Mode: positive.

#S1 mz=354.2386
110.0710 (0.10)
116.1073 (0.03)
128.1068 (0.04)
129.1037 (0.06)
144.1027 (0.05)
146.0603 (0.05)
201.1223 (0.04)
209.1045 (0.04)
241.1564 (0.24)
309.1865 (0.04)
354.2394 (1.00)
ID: Main product ions: 241.1564 C12H21N2O3+, 146.0603 C9H8NO+, 144.1027 C7H14NO2+, 110.0710 C5H8N3+. Best ion formula, uncertain: C18H32N3O4+. It comes off at 122 s.

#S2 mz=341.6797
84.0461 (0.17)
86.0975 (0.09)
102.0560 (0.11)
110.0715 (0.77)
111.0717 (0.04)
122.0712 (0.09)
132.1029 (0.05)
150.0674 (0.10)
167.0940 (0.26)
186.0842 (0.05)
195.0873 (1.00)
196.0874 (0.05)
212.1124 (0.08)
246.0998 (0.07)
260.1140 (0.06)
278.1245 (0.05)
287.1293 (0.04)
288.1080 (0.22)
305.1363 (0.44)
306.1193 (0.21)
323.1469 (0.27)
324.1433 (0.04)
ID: Fragments with one fitting formula: 132.1029 C6H14NO2+, 122.0712 C6H8N3+, 102.0560 C4H8NO2+, 86.0975 C5H12N+. It comes off at 131 s.

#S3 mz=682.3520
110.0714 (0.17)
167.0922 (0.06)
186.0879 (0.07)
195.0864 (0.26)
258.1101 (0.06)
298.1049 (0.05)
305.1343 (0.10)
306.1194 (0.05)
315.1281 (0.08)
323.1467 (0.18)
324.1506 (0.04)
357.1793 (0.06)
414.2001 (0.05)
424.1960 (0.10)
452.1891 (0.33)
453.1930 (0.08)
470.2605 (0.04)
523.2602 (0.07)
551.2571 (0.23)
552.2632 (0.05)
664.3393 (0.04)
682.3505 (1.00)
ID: Candidate ion formulas, none certain: C28H52N5O14+ 0.46. Fragments with one fitting formula: 110.0714 C5H8N3+. It comes off at 132 s.

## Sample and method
Source given for the study: food metagenome
Mass spectrometer: maXis
Study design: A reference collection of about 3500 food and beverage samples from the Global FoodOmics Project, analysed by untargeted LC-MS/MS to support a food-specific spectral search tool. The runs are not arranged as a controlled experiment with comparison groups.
Material: food and beverage
Method: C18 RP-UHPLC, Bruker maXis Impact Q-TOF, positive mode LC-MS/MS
Extract: ethanol
Study: Global Foodomics dataset 3500
